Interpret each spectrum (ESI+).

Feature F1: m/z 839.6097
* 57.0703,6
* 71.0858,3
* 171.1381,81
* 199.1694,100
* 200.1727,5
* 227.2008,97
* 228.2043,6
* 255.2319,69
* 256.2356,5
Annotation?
Ion formula probably C44H87O14+. This ion alone may not settle the call. Estimated probability 0.65. tR 9.2 min.
Peak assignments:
  57.0703 C4H9+
  171.1381 C10H19O2+
  199.1694 C12H23O2+
  227.2008 C14H27O2+
  255.2319 C16H31O2+

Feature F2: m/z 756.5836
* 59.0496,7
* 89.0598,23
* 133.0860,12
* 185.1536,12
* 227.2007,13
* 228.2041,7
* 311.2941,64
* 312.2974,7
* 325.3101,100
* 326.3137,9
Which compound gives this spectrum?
[M+NH4]+ of C39H78O12; a weak lead is CCCCCCCCCCCCCCCCCC(=O)OCCOCCOCCOCCOCCOCCOCCOCCOCCOCCOC or something close to it. A better scan would help confirm this. Estimated probability 0.50. tR 9.1 min.
Peak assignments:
  59.0496 C3H7O+
  89.0598 C4H9O2+
  185.1536 C11H21O2+
  227.2007 C14H27O2+
  311.2941 C20H39O2+
  325.3101 C21H41O2+
Structure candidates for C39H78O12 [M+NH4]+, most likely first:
  CCCCCCCCCCCCCCCCCC(=O)OCCOCCOCCOCCOCCOCCOCCOCCOCCOCCOC 35%
  something else 65%

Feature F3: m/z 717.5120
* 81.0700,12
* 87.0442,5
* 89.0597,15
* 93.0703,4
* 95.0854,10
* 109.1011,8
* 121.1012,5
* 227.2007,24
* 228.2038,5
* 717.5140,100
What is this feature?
Likely formula C37H74O11 ([M+Na]+, ion C37H74NaO11+). This ion alone may not settle the call. Estimated probability 0.79. tR 9.2 min.
Peak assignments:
  81.0700 C6H9+
  87.0442 C4H7O2+
  93.0703 C7H9+
  95.0854 C7H11+
  109.1011 C8H13+
  121.1012 C9H13+
  227.2007 C14H27O2+
  717.5140 C37H74NaO11+ precursor

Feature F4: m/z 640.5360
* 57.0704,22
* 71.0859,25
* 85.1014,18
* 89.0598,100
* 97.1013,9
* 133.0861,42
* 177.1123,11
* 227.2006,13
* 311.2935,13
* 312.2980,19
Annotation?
[M+NH4]+ of C34H70O9; a weak lead is CCCCCCCCCCCCCCCCCCOCCOCCOCCOCCOCCOCCOCCOCCO or something close to it. Likely class: Organooxygen compounds. Estimated probability 0.61. tR 9.2 min.
Peak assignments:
  57.0704 C4H9+
  71.0859 C5H11+
  85.1014 C6H13+
  97.1013 C7H13+
  227.2006 C14H27O2+
  311.2935 C20H39O2+
Structure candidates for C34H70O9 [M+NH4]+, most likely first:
  CCCCCCCCCCCCCCCCCCOCCOCCOCCOCCOCCOCCOCCOCCO 61%
  something else 39%

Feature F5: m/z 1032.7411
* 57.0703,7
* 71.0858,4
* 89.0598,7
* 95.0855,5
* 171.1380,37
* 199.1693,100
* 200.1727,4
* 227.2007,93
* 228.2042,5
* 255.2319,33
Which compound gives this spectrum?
Low-mass fragments fit 89.0598 C4H9O2+, 57.0703 C4H9+. tR 9.1 min.

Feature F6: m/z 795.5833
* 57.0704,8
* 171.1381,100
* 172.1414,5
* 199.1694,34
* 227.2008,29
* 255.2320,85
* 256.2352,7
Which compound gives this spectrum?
Ion formula probably C42H83O13+. Estimated probability 0.58. tR 9.2 min.
Peak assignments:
  57.0704 C4H9+
  171.1381 C10H19O2+
  199.1694 C12H23O2+
  227.2008 C14H27O2+
  255.2320 C16H31O2+
Structure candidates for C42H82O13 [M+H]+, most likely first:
  CCCCCCCCCCCCCC(=O)OCCOCCOCCOCCOCCOCCOCCOCCOCCOCCOC(=O)CCCCCCC (in silico) 22%
  something else 78%

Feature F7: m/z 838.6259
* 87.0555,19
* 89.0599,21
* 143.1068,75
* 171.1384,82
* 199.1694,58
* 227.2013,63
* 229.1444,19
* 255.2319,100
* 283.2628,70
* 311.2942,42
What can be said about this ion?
Low-mass fragments fit 171.1384 C10H19O2+, 143.1068 C8H15O2+, 89.0599 C4H9O2+, 87.0555 C3H7N2O+. Possible markers: 89.0599 (polyethylene glycol unit). tR 9.3 min.

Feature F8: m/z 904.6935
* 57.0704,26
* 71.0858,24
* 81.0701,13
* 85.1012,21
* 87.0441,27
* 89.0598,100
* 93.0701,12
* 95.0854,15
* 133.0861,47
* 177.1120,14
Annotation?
Likely formula C46H94O15 ([M+NH4]+, ion C46H98NO15+). Likely class: Organooxygen compounds. Estimated probability 0.89. tR 9.1 min.
Peak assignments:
  57.0704 C4H9+
  71.0858 C5H11+
  81.0701 C6H9+
  85.1012 C6H13+
  87.0441 C4H7O2+
  89.0598 C4H9O2+
  93.0701 C7H9+
  95.0854 C7H11+
Structure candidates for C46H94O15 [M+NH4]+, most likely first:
  CCCCCCCCCCCCCCCCCCOCCOCCOCCOCCOCCOCCOCCOCCOCCOCCOCCOCCOCCOCCO 49%
  something else 51%

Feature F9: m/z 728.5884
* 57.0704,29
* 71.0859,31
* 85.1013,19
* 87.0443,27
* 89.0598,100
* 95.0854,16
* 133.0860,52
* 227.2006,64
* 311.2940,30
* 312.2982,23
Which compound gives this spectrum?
[M+NH4]+ of C38H78O11; a weak lead is CCCCCCCCCCCCCCCCCCOCCOCCOCCOCCOCCOCCOCCOCCOCCOCCO or something close to it. Likely class: Organooxygen compounds. Estimated probability 0.64. tR 9.2 min.
Peak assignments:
  57.0704 C4H9+
  71.0859 C5H11+
  85.1013 C6H13+
  87.0443 C4H7O2+
  95.0854 C7H11+
  227.2006 C14H27O2+
  311.2940 C20H39O2+
Structure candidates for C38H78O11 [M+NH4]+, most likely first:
  CCCCCCCCCCCCCCCCCCOCCOCCOCCOCCOCCOCCOCCOCCOCCOCCO 64%
  something else 36%

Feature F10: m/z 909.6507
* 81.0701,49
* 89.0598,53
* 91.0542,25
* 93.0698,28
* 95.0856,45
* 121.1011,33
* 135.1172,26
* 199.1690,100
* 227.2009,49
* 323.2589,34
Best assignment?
Likely formula C46H94O15 ([M+Na]+, ion C46H94NaO15+). Likely class: Organooxygen compounds. This ion alone may not settle the call. Estimated probability 0.87. tR 9.1 min.
Peak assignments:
  81.0701 C6H9+
  89.0598 C4H9O2+
  91.0542 C7H7+
  93.0698 C7H9+
  95.0856 C7H11+
  121.1011 C9H13+
  135.1172 C10H15+
  199.1690 C12H23O2+
  227.2009 C14H27O2+
  323.2589 C20H35O3+

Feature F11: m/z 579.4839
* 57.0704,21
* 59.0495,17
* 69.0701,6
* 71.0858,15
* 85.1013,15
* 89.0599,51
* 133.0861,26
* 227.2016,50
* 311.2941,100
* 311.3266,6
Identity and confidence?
Low-mass fragments fit 89.0599 C4H9O2+, 85.1013 C6H13+, 71.0858 C5H11+, 69.0701 C5H9+, 59.0495 C3H7O+, 57.0704 C4H9+. Possible markers: 89.0599 (polyethylene glycol unit). Candidate ion formulas, none certain: C32H67O8+ 0.27. tR 9.3 min.

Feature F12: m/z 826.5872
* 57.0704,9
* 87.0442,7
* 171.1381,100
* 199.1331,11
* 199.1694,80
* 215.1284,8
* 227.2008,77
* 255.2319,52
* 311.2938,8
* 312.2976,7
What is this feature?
Low-mass fragments fit 171.1381 C10H19O2+, 87.0442 C4H7O2+, 57.0704 C4H9+. tR 9.2 min.

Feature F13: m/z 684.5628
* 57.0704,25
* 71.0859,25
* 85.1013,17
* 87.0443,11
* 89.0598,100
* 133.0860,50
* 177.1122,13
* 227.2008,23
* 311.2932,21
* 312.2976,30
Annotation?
[M+NH4]+ of C36H74O10; a weak lead is CCCCCCCCCCCCCCOCC(C)OCC(C)OCC(C)OCC(C)OCCOCCOCCOCCOCCO or something close to it. Likely class: Organooxygen compounds. Estimated probability 0.52. tR 9.2 min.
Peak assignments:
  57.0704 C4H9+
  71.0859 C5H11+
  85.1013 C6H13+
  87.0443 C4H7O2+
  227.2008 C14H27O2+
Structure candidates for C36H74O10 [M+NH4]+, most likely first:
  CCCCCCCCCCCCCCCCCCOCCOCCOCCOCCOCCOCCOCCOCCOCCO 18%
  CCCCCCCCCCCCCCOCC(C)OCC(C)OCC(C)OCC(C)OCCOCCOCCOCCOCCO 12%
  CCCCCCCCCCCCCCCCOCC(C)OCC(C)OCCOCCOCCOCCOCCOCCOCCO 11%
  CCCCCCCCCCCCCCCOCC(C)OCC(C)OCC(C)OCCOCCOCCOCCOCCOCCO 7%
  CCCCCCCCCCCCCOCC(C)OCC(C)OCC(C)OCC(C)OCC(C)OCCOCCOCCOCCO 4%
  something else 48%

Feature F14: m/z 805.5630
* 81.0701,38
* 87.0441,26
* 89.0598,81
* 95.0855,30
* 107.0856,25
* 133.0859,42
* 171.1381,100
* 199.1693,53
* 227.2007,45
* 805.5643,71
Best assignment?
Low-mass fragments fit 171.1381 C10H19O2+, 107.0856 C8H11+, 95.0855 C7H11+, 89.0598 C4H9O2+, 87.0441 C4H7O2+, 81.0701 C6H9+. Possible markers: 89.0598 (polyethylene glycol unit). tR 9.0 min.

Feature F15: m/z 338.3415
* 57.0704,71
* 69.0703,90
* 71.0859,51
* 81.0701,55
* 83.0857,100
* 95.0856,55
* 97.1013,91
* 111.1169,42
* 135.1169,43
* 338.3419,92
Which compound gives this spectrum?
Likely formula C22H43NO ([M+H]+, ion C22H44NO+). Likely class: Fatty Acyls. Estimated probability 0.95. tR 9.0 min.
Peak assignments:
  57.0704 C4H9+
  69.0703 C5H9+
  71.0859 C5H11+
  81.0701 C6H9+
  83.0857 C6H11+
  95.0856 C7H11+
  97.1013 C7H13+
  111.1169 C8H15+
  135.1169 C10H15+
  338.3419 C22H44NO+ precursor

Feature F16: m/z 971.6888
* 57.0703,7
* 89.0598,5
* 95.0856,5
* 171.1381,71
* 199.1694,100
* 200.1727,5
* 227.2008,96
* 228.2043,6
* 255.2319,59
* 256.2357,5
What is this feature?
Ion formula probably C50H99O17+. This ion alone may not settle the call. Estimated probability 0.63. tR 9.1 min.
Peak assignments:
  57.0703 C4H9+
  89.0598 C4H9O2+
  95.0856 C7H11+
  171.1381 C10H19O2+
  199.1694 C12H23O2+
  227.2008 C14H27O2+
  255.2319 C16H31O2+

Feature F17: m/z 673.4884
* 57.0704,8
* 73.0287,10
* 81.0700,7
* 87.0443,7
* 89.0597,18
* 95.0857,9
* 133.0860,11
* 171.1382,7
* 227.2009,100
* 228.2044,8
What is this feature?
Ion formula probably C35H70NaO10+. This ion alone may not settle the call. Estimated probability 0.52. tR 9.1 min.
Peak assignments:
  57.0704 C4H9+
  73.0287 C3H5O2+
  81.0700 C6H9+
  87.0443 C4H7O2+
  95.0857 C7H11+
  171.1382 C10H19O2+
  227.2009 C14H27O2+

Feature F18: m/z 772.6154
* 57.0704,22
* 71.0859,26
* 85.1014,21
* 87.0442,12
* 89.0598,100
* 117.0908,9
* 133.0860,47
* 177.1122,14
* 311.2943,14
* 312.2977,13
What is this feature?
[M+NH4]+ of C40H82O12; a weak lead is CCCCCCCCCCCCCCCCCCOCCOCCOCCOCCOCCOCCOCCOCCOCCOCCOCCO or something close to it. Likely class: Organooxygen compounds. Estimated probability 0.57. tR 9.1 min.
Peak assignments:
  57.0704 C4H9+
  71.0859 C5H11+
  85.1014 C6H13+
  87.0442 C4H7O2+
  89.0598 C4H9O2+
  117.0908 C6H13O2+
  311.2943 C20H39O2+
Structure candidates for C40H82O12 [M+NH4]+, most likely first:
  CCCCCCCCCCCCCCCCCCOCCOCCOCCOCCOCCOCCOCCOCCOCCOCCOCCO 57%
  something else 43%

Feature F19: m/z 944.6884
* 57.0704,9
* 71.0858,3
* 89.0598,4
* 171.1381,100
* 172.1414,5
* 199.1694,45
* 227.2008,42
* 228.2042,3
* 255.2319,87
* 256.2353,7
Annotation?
Likely formula C48H94O16 ([M+NH4]+, ion C48H98NO16+). Likely class: Glycerolipids. Estimated probability 0.88. tR 9.1 min.
Peak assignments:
  57.0704 C4H9+
  89.0598 C4H9O2+
  171.1381 C10H19O2+
  199.1694 C12H23O2+
  227.2008 C14H27O2+
  255.2319 C16H31O2+
Structure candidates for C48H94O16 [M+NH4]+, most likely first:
  CCCCCCCCCCCCCC(=O)OCCOCCOCCOCCOCCOCCOCCOCCOCCOCCOCCOCCOCCOC(=O)CCCCCCC (in silico) 11%
  CCCCCCCCCCCC(=O)OCCOCCOCCOCCOCCOCCOCCOCCOCCOCCOCCOCCOCCOC(=O)CCCCCCCCC (in silico) 10%
  something else 79%

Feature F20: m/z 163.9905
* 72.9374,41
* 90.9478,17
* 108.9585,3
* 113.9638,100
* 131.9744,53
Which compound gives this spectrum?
Likely inorganic or metal-containing ion. Estimated probability 0.80. tR 9.2 min.

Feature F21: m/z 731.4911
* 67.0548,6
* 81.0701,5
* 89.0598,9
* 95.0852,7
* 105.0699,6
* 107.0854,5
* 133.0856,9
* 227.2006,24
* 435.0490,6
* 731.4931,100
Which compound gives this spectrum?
Low-mass fragments fit 107.0854 C8H11+, 105.0699 C8H9+, 95.0852 C7H11+, 89.0598 C4H9O2+, 81.0701 C6H9+, 67.0548 C5H7+. Possible markers: 89.0598 (polyethylene glycol unit). Candidate ion formulas, none certain: C39H71O12+ 0.14. tR 9.1 min.

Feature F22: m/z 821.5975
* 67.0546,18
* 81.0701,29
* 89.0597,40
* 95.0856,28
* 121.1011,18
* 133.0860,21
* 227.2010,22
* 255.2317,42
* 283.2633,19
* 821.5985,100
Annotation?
Ion formula probably C42H86NaO13+. This ion alone may not settle the call. Estimated probability 0.71. tR 9.1 min.
Peak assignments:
  67.0546 C5H7+
  81.0701 C6H9+
  89.0597 C4H9O2+
  95.0856 C7H11+
  121.1011 C9H13+
  227.2010 C14H27O2+
  255.2317 C16H31O2+
  283.2633 C18H35O2+
  821.5985 C42H86NaO13+ precursor

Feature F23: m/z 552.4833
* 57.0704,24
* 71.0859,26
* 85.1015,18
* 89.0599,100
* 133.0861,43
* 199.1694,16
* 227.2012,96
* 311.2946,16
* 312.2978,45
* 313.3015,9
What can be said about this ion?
[M+NH4]+ of C30H62O7; a weak lead is CCCCCCCCCCCCCCCCCCOCCOCCOCCOCCOCCOCCO or something close to it. Likely class: Organooxygen compounds. A better scan would help confirm this. Estimated probability 0.61. tR 9.3 min.
Peak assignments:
  57.0704 C4H9+
  71.0859 C5H11+
  85.1015 C6H13+
  199.1694 C12H23O2+
  227.2012 C14H27O2+
Structure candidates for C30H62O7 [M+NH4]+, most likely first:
  CCCCCCCCCCCCCCCCCCOCCOCCOCCOCCOCCOCCO 61%
  something else 39%

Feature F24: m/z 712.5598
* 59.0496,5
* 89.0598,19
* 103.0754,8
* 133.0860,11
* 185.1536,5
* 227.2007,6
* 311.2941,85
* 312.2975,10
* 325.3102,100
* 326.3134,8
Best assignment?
Ion formula probably C37H78NO11+. Estimated probability 0.69. tR 9.1 min.
Peak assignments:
  59.0496 C3H7O+
  103.0754 C5H11O2+
  185.1536 C11H21O2+
  227.2007 C14H27O2+
  311.2941 C20H39O2+
  325.3102 C21H41O2+
Structure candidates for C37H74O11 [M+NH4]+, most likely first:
  CCCCCCCCCCCCCCCCCCC(=O)OCCOCCOCCOCCOCCOCCOCCOCCOCCO 44%
  something else 56%

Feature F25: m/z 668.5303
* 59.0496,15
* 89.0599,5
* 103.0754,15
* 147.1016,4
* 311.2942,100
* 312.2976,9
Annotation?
[M+NH4]+ of C35H70O10; probably CCCCCCCCCCCCCCCCCC(=O)OCCOCCOCCOCCOCCOCCOCCOCCOC or a near isomer. Estimated probability 0.70. tR 9.2 min.
Peak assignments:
  59.0496 C3H7O+
  103.0754 C5H11O2+
  311.2942 C20H39O2+
Structure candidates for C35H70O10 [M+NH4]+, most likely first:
  CCCCCCCCCCCCCCCCCC(=O)OCCOCCOCCOCCOCCOCCOCCOCCOC 70%
  something else 30%

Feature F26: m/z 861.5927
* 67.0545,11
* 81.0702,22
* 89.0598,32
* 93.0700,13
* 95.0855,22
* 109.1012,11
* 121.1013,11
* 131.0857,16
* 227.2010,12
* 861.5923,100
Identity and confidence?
Likely formula C44H86O14 ([M+Na]+, ion C44H86NaO14+). Estimated probability 0.71. tR 9.2 min.
Peak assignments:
  67.0545 C5H7+
  81.0702 C6H9+
  89.0598 C4H9O2+
  93.0700 C7H9+
  95.0855 C7H11+
  109.1012 C8H13+
  121.1013 C9H13+
  227.2010 C14H27O2+
  861.5923 C44H86NaO14+ precursor
Structure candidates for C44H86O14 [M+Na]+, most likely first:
  CCCCCCCCCCCC(=O)OCCOCCOCCOCCOCCOCCOCCOCCOCCOCCOCCOC(=O)CCCCCCCCC 38%
  something else 62%

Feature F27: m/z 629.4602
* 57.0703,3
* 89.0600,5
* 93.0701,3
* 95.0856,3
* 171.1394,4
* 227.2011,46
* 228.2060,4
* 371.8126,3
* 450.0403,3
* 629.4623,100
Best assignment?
[M+Na]+ of C33H66O9; a weak lead is CCCCCCCCCCCC(=O)OCCOCCOCCOCCOCCOCCOCCOCCCCCCC or something close to it. Estimated probability 0.61. tR 9.3 min.
Peak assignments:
  57.0703 C4H9+
  93.0701 C7H9+
  95.0856 C7H11+
  227.2011 C14H27O2+
  629.4623 C33H66NaO9+ precursor
Structure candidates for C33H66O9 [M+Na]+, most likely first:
  CCCCCCCCCCCC(=O)OCCOCCOCCOCCOCCOCCOCCOCCCCCCC 61%
  something else 39%

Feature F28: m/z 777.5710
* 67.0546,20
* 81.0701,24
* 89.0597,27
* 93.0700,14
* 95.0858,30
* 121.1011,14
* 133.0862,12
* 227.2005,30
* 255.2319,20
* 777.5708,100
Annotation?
[M+Na]+ of C40H82O12; a weak lead is CCCCCCCCCCCCCCCCCCOCCOCCOCCOCCOCCOCCOCCOCCOCCOCCOCCO or something close to it. Likely class: Organooxygen compounds. This ion alone may not settle the call. Estimated probability 0.52. tR 9.1 min.
Peak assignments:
  67.0546 C5H7+
  81.0701 C6H9+
  89.0597 C4H9O2+
  93.0700 C7H9+
  95.0858 C7H11+
  121.1011 C9H13+
  227.2005 C14H27O2+
  255.2319 C16H31O2+
  777.5708 C40H82NaO12+ precursor

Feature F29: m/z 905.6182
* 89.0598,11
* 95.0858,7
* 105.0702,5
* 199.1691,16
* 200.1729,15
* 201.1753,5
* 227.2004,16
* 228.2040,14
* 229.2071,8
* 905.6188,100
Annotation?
Likely formula C46H90O15 ([M+Na]+, ion C46H90NaO15+). This ion alone may not settle the call. Estimated probability 0.90. tR 9.1 min.
Peak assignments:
  89.0598 C4H9O2+
  95.0858 C7H11+
  105.0702 C8H9+
  199.1691 C12H23O2+
  227.2004 C14H27O2+
  905.6188 C46H90NaO15+ precursor

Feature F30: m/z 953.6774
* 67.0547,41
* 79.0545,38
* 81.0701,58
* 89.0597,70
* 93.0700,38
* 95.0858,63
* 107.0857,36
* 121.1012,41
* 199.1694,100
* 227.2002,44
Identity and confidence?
Ion formula probably C48H98NaO16+. This ion alone may not settle the call. Estimated probability 0.72. tR 9.0 min.
Peak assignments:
  67.0547 C5H7+
  79.0545 C6H7+
  81.0701 C6H9+
  89.0597 C4H9O2+
  93.0700 C7H9+
  95.0858 C7H11+
  107.0857 C8H11+
  121.1012 C9H13+
  199.1694 C12H23O2+
  227.2002 C14H27O2+

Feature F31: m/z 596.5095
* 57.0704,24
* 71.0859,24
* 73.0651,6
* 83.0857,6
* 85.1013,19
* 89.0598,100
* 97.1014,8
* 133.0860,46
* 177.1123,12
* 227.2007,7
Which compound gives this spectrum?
[M+NH4]+ of C32H66O8; a weak lead is CCCCCCCCCCCCCCCCCCOCCOCCOCCOCCOCCOCCOCCO or something close to it. Likely class: Organooxygen compounds. Estimated probability 0.51. tR 9.2 min.
Peak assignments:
  57.0704 C4H9+
  71.0859 C5H11+
  73.0651 C4H9O+
  83.0857 C6H11+
  85.1013 C6H13+
  97.1014 C7H13+
  227.2007 C14H27O2+
Structure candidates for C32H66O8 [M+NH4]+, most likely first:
  CCCCCCCCCCCCCCCCCCOCCOCCOCCOCCOCCOCCOCCO 51%
  something else 49%

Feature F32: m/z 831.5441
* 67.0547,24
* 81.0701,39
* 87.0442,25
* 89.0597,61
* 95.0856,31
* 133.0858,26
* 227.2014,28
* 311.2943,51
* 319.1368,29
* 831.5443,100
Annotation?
Low-mass fragments fit 95.0856 C7H11+, 89.0597 C4H9O2+, 87.0442 C4H7O2+, 81.0701 C6H9+, 67.0547 C5H7+. Possible markers: 89.0597 (polyethylene glycol unit). tR 9.1 min.

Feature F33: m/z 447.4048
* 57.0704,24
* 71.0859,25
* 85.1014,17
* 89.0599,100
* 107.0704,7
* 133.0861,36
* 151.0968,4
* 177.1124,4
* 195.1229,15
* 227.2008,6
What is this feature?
[M+H]+ of C26H54O5; a weak lead is 2-[2-[2-(2-octadecoxyethoxy)ethoxy]ethoxy]ethanol, CCCCCCCCCCCCCCCCCCOCCOCCOCCOCCO or something close to it. Likely class: Organooxygen compounds. Estimated probability 0.53. tR 9.3 min.
Peak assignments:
  57.0704 C4H9+
  71.0859 C5H11+
  85.1014 C6H13+
  107.0704 C4H11O3+
  151.0968 C6H15O4+
  195.1229 C8H19O5+
  227.2008 C14H27O2+
Structure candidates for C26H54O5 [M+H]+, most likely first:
  2-[2-[2-(2-octadecoxyethoxy)ethoxy]ethoxy]ethanol, CCCCCCCCCCCCCCCCCCOCCOCCOCCOCCO 53%
  something else 47%

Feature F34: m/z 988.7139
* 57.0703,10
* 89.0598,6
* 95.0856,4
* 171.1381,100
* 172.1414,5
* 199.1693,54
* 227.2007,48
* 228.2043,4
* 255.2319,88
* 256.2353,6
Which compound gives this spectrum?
Ion formula probably C50H102NO17+. Estimated probability 0.68. tR 9.1 min.
Peak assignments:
  57.0703 C4H9+
  89.0598 C4H9O2+
  171.1381 C10H19O2+
  199.1693 C12H23O2+
  227.2007 C14H27O2+
  255.2319 C16H31O2+
Structure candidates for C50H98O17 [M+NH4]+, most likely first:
  CCCCCCCCCCCCCC(=O)OCCOCCOCCOCCOCCOCCOCCOCCOCCOCCOCCOCCOCCOCCOC(=O)CCCCCCC (in silico) 17%
  something else 83%

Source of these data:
MS platform: Q Exactive
Study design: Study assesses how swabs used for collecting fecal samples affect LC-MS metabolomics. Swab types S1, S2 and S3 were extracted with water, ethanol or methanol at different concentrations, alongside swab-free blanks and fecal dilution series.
Method: C18 RP-UHPLC Q Exactive positive
Run type: blank
Project: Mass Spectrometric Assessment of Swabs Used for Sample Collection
